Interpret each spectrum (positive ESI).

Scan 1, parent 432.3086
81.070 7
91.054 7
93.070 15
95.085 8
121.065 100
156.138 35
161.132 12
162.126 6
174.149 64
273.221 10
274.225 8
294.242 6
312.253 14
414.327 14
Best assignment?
By mass alone: 174.149 C9H20NO2+, 161.132 C12H17+, 156.138 C9H18NO+, 121.065 C8H9O+, 95.085 C7H11+, 93.070 C7H9+, 91.054 C7H7+, 81.070 C6H9+. Ranked ion formulas (unconfirmed): C26H42NO4+ (87% of fragment height). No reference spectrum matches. RT 560 s.

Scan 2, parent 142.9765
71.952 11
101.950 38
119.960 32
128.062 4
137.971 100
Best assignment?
Reads as inorganic or metal-containing ion. RT 564 s.

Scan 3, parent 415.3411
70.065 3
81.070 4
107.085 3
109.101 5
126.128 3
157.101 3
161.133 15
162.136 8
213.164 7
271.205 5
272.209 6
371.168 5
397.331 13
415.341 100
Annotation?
Ion formula probably C27H44NO2+. The selected precursor is its M+1 isotope peak. RT 568 s.

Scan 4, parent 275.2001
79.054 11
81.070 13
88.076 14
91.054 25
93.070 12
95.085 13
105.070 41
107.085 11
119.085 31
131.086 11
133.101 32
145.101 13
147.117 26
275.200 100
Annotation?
By mass alone: 147.117 C11H15+, 145.101 C11H13+, 133.101 C10H13+, 131.086 C10H11+, 119.085 C9H11+, 107.085 C8H11+, 105.070 C8H9+, 95.085 C7H11+, 93.070 C7H9+, 91.054 C7H7+, 81.070 C6H9+, 79.054 C6H7+. Possible markers: 91.054 (benzyl or tropylium). No confident formula. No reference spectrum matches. RT 568 s.

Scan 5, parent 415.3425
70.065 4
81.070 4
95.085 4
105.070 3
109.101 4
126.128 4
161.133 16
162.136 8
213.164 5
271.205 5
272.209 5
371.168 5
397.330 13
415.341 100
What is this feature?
By mass alone: 161.133 C12H17+, 126.128 C8H16N+, 109.101 C8H13+, 105.070 C8H9+, 95.085 C7H11+, 81.070 C6H9+, 70.065 C4H8N+. Possible markers: 70.065 (proline immonium). No confident formula. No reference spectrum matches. RT 568 s.

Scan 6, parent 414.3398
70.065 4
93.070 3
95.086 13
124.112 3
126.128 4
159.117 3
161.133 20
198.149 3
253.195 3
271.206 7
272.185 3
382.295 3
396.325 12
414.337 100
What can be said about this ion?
By mass alone: 161.133 C12H17+, 159.117 C12H15+, 126.128 C8H16N+, 124.112 C8H14N+, 95.086 C7H11+, 93.070 C7H9+, 70.065 C4H8N+. Possible markers: 70.065 (proline immonium). No confident formula. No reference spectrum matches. RT 570 s.

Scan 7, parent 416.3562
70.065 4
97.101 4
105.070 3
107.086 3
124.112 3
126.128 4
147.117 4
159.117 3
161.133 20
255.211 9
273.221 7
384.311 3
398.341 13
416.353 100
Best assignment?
By mass alone: 161.133 C12H17+, 159.117 C12H15+, 147.117 C11H15+, 126.128 C8H16N+, 124.112 C8H14N+, 107.086 C8H11+, 105.070 C8H9+, 97.101 C7H13+, 70.065 C4H8N+. Possible markers: 70.065 (proline immonium). No confident formula. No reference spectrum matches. RT 583 s.

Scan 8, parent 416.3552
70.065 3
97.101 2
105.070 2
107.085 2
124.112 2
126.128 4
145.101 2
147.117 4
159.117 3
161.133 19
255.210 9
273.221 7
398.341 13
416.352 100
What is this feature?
By mass alone: 161.133 C12H17+, 159.117 C12H15+, 147.117 C11H15+, 145.101 C11H13+, 126.128 C8H16N+, 124.112 C8H14N+, 107.085 C8H11+, 105.070 C8H9+, 97.101 C7H13+, 70.065 C4H8N+. Possible markers: 70.065 (proline immonium). No confident formula. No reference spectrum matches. RT 584 s.

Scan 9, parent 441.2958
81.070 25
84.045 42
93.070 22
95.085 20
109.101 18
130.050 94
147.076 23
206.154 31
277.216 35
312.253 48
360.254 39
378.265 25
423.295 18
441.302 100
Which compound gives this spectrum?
Losses from the precursor: C5H7NO3 to 312.253. By mass alone: 147.076 C5H11N2O3+, 130.050 C5H8NO3+, 109.101 C8H13+, 95.085 C7H11+, 93.070 C7H9+, 84.045 C4H6NO+, 81.070 C6H9+. Possible markers: 84.045 (glutamate or glutamine fragment). No confident formula. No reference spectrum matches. RT 586 s.

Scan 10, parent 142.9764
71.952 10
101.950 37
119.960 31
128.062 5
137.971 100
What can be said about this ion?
Reads as inorganic or metal-containing ion. RT 590 s.

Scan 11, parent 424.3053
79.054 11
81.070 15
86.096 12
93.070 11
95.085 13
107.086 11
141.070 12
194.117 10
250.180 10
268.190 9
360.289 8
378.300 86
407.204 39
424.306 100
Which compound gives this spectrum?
C24H42NO5+; most likely C24H41NO5 as [M+H]+. No structure assigned. RT 613 s.
Peak assignments: 424.306 C24H42NO5+ (precursor); 378.300 C23H40NO3+ loss of CH2O2; 360.289 C23H38NO2+ loss of CH2O2 + H2O; 268.190 C15H26NO3+; 250.180 C15H24NO2+; 194.117 C11H16NO2+; 141.070 C11H9+; 107.086 C8H11+; 95.085 C7H11+; 93.070 C7H9+; 86.096 C5H12N+; 81.070 C6H9+; 79.054 C6H7+

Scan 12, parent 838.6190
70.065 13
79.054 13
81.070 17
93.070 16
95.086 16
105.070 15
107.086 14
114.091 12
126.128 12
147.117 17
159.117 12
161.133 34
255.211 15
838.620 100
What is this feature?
By mass alone: 161.133 C12H17+, 159.117 C12H15+, 147.117 C11H15+, 126.128 C8H16N+, 114.091 C6H12NO+, 107.086 C8H11+, 105.070 C8H9+, 95.086 C7H11+, 93.070 C7H9+, 81.070 C6H9+, 79.054 C6H7+, 70.065 C4H8N+. Possible markers: 70.065 (proline immonium). No confident formula. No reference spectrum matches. RT 620 s.

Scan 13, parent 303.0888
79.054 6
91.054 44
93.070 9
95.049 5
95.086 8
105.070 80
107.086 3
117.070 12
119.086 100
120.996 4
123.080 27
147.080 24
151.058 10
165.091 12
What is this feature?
Ion formula probably C16H15O6+. RT 622 s.
Peak assignments: 147.080 C10H11O+; 123.080 C8H11O+; 119.086 C9H11+; 117.070 C9H9+; 105.070 C8H9+; 95.049 C6H7O+; 93.070 C7H9+; 91.054 C7H7+; 79.054 C6H7+

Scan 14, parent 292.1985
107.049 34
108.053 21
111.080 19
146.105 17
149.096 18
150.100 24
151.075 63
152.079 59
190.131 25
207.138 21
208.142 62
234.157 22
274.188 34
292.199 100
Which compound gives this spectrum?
Composition C18H27O3+; not identified further. The selected precursor is its M+1 isotope peak. RT 628 s.

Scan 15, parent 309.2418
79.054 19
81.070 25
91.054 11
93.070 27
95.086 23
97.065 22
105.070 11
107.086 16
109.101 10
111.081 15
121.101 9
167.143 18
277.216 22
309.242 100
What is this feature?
Tentatively the lipid MG 16:2 (C19H34O4, [M+H-H2O]+). RT 637 s.
Peak assignments: 309.242 C19H33O3+ (precursor); 277.216 C18H29O2+ loss of CH4O; 167.143 C11H19O+; 121.101 C9H13+; 111.081 C7H11O+; 109.101 C8H13+; 107.086 C8H11+; 105.070 C8H9+; 97.065 C6H9O+; 95.086 C7H11+; 93.070 C7H9+; 91.054 C7H7+; 81.070 C6H9+; 79.054 C6H7+

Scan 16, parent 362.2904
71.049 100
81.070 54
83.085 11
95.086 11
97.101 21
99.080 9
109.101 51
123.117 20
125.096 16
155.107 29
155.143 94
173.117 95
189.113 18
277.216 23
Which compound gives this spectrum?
Tentatively the lipid FA 19:1;O3 (C19H36O5, [M+NH4]+). RT 637 s.
Peak assignments: 277.216 C18H29O2+ loss of CH11NO3; 189.113 C9H17O4+; 173.117 C9H17O3+; 155.143 C10H19O+; 155.107 C9H15O2+; 125.096 C8H13O+; 123.117 C9H15+; 109.101 C8H13+; 99.080 C6H11O+; 97.101 C7H13+; 95.086 C7H11+; 83.085 C6H11+; 81.070 C6H9+; 71.049 C4H7O+

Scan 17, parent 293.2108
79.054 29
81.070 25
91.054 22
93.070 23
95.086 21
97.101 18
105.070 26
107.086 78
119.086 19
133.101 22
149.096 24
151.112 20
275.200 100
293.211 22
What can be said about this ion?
Tentatively the lipid FA 18:4;O (C18H28O3, [M+H]+). RT 643 s.
Peak assignments: 293.211 C18H29O3+ (precursor); 275.200 C18H27O2+ loss of H2O; 151.112 C10H15O+; 149.096 C10H13O+; 133.101 C10H13+; 119.086 C9H11+; 107.086 C8H11+; 105.070 C8H9+; 97.101 C7H13+; 95.086 C7H11+; 93.070 C7H9+; 91.054 C7H7+; 81.070 C6H9+; 79.054 C6H7+

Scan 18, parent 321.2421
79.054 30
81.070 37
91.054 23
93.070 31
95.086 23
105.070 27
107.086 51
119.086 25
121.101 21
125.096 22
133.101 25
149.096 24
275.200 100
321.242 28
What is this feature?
Tentatively the lipid FA 18:4;O ethyl ester (C20H32O3, [M+H]+). RT 651 s.
Peak assignments: 321.242 C20H33O3+ (precursor); 275.200 C18H27O2+ loss of C2H6O; 149.096 C10H13O+; 133.101 C10H13+; 125.096 C8H13O+; 121.101 C9H13+; 119.086 C9H11+; 107.086 C8H11+; 105.070 C8H9+; 95.086 C7H11+; 93.070 C7H9+; 91.054 C7H7+; 81.070 C6H9+; 79.054 C6H7+

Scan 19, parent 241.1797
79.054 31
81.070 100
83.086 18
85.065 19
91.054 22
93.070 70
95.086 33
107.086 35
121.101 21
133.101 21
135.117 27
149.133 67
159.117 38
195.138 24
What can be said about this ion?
Tentatively the lipid FA 12:2;O ethyl ester (C14H24O3, [M+H]+). RT 653 s.
Peak assignments: 195.138 C12H19O2+ loss of C2H6O; 159.117 C12H15+ loss of C2H10O3; 149.133 C11H17+ loss of C3H8O3; 135.117 C10H15+; 121.101 C9H13+; 107.086 C8H11+; 95.086 C7H11+; 93.070 C7H9+; 91.054 C7H7+; 85.065 C5H9O+; 83.086 C6H11+; 81.070 C6H9+; 79.054 C6H7+

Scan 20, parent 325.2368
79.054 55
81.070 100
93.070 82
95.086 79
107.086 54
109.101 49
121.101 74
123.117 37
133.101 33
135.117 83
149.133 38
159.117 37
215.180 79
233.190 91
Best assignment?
Probably MG 16:3, C19H32O4, as [M+H]+. RT 660 s.
Peak assignments: 233.190 C16H25O+ loss of C3H8O3; 215.180 C16H23+; 159.117 C12H15+; 149.133 C11H17+; 135.117 C10H15+; 133.101 C10H13+; 123.117 C9H15+; 121.101 C9H13+; 109.101 C8H13+; 107.086 C8H11+; 95.086 C7H11+; 93.070 C7H9+; 81.070 C6H9+; 79.054 C6H7+

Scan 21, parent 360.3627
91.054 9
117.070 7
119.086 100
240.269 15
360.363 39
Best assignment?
Tentatively (4-ethylphenyl)methyl-dimethyl-tetradecylazanium, CCCCCCCCCCCCCC[N+](C)(C)Cc1ccc(CC)cc1 or a related isomer (C25H46N, [M]+). Likely class: Benzene and substituted derivatives. RT 668 s.
Possible structures for C25H46N [M]+ (probability): (4-ethylphenyl)methyl-dimethyl-tetradecylazanium, CCCCCCCCCCCCCC[N+](C)(C)Cc1ccc(CC)cc1, p=0.62; other, p=0.38
Peak assignments: 360.363 C25H46N+ (precursor); 240.269 C16H34N+; 119.086 C9H11+; 117.070 C9H9+; 91.054 C7H7+

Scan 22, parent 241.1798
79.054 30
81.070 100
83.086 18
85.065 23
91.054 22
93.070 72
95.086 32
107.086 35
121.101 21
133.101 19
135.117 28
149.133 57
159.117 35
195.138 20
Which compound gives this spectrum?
Tentatively the lipid FA 12:2;O ethyl ester (C14H24O3, [M+H]+). RT 670 s.
Peak assignments: 195.138 C12H19O2+ loss of C2H6O; 159.117 C12H15+ loss of C2H10O3; 149.133 C11H17+ loss of C3H8O3; 135.117 C10H15+; 121.101 C9H13+; 107.086 C8H11+; 95.086 C7H11+; 93.070 C7H9+; 91.054 C7H7+; 85.065 C5H9O+; 83.086 C6H11+; 81.070 C6H9+; 79.054 C6H7+

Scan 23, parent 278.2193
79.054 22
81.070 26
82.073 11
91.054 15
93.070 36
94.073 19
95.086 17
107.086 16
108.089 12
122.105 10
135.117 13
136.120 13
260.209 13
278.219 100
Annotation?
Composition C18H29O2+; not identified further. The selected precursor is its M+1 isotope peak. RT 671 s.

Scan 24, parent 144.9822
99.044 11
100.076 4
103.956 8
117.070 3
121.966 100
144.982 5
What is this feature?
Reads as inorganic or metal-containing ion. This scan alone may not settle the call. RT 672 s.

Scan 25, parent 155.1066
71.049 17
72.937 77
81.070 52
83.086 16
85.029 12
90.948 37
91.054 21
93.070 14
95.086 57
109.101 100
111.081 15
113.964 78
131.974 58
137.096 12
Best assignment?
C9H15O2+; most likely C9H14O2 as [M+H]+. No structure assigned. RT 686 s.
Possible structures for C9H14O2 [M+H]+ (probability): 4-Oxo-2-nonenal, CCCCCC(=O)C=CC=O, p=0.05; 5-pentyl-3H-furan-2-one, CCCCCC1=CCC(=O)O1, p=0.05; 2-propan-2-ylcyclohexane-1,4-dione, CC(C)C1CC(=O)CCC1=O, p=0.03; other, p=0.87
Peak assignments: 137.096 C9H13O+ loss of H2O; 111.081 C7H11O+ loss of C2H4O; 109.101 C8H13+ loss of CH2O2; 95.086 C7H11+ loss of C2H4O2; 93.070 C7H9+ loss of C2H6O2; 91.054 C7H7+ loss of C2H8O2; 85.029 C4H5O2+ loss of C5H10; 83.086 C6H11+ loss of C3H4O2; 81.070 C6H9+ loss of C3H6O2; 71.049 C4H7O+ loss of C5H8O

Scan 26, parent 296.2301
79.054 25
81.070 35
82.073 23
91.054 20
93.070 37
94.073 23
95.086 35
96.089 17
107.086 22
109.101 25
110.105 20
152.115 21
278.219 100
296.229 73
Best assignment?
Composition C18H31O3+; not identified further. The selected precursor is its M+1 isotope peak. RT 688 s.

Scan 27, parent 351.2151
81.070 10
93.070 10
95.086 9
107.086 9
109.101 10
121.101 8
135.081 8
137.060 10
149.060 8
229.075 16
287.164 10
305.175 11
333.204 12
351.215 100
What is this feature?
Composition C20H31O5+; not identified further. This scan alone may not settle the call. RT 692 s.
Peak assignments: 351.215 C20H31O5+ (precursor); 305.175 C18H25O4+ loss of C2H6O; 287.164 C18H23O3+ loss of C2H8O2; 149.060 C9H9O2+; 137.060 C8H9O2+; 135.081 C9H11O+; 121.101 C9H13+; 109.101 C8H13+; 107.086 C8H11+; 95.086 C7H11+; 93.070 C7H9+; 81.070 C6H9+

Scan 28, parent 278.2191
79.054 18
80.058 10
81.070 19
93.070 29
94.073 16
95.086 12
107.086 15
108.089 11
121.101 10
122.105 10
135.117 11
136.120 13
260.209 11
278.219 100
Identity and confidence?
Composition C18H29O2+; not identified further. Likely class: Fatty Acyls. The selected precursor is its M+1 isotope peak. RT 692 s.

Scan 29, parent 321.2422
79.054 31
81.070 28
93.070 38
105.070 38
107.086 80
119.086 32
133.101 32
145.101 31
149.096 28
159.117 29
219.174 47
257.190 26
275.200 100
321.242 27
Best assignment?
Tentatively the lipid FA 18:4;O ethyl ester (C20H32O3, [M+H]+). RT 693 s.
Peak assignments: 321.242 C20H33O3+ (precursor); 275.200 C18H27O2+ loss of C2H6O; 257.190 C18H25O+ loss of C2H8O2; 219.174 C15H23O+; 159.117 C12H15+; 149.096 C10H13O+; 145.101 C11H13+; 133.101 C10H13+; 119.086 C9H11+; 107.086 C8H11+; 105.070 C8H9+; 93.070 C7H9+; 81.070 C6H9+; 79.054 C6H7+

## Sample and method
Source: Solanum lycopersicum
Instrument: Q Exactive
Time: 48h
Material: Seedling
Method: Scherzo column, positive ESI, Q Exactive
Extract: methanol-water (1:1)
Study: Tomato Endophyte Positive Mode
MassIVE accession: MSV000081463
